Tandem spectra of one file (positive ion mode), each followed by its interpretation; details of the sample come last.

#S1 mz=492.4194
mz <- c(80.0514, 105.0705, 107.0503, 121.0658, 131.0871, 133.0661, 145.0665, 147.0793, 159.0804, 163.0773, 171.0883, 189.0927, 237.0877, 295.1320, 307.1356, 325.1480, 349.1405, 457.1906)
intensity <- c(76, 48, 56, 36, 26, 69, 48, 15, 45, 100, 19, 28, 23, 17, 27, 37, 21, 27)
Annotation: Fragments with one fitting formula: 131.0871 C10H11+, 121.0658 C8H9O+, 107.0503 C7H7O+, 105.0705 C8H9+. RT 649 s.

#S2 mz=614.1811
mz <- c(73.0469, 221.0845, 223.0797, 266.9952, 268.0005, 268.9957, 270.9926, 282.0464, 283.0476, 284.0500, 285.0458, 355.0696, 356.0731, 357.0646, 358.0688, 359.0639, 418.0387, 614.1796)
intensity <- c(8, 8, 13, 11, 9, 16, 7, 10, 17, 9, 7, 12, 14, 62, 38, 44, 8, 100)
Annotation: Ranked ion formulas (unconfirmed): C25H32N3O15+, score 0.14. RT 651 s.

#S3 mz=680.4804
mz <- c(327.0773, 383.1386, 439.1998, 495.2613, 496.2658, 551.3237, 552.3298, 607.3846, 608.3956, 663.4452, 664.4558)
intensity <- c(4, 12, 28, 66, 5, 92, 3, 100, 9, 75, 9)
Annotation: Tentative composition C42H67NO4P+. This scan alone may not settle the call. RT 652 s.

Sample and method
Source given for the study: unidentified soil organisms
Acquired on: TripleTOF 5600
Study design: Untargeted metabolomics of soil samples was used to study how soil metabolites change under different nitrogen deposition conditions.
Method: positive mode, TripleTOF 5600
Material: soil
Dataset: Nitrogen deposition soil samples
Repository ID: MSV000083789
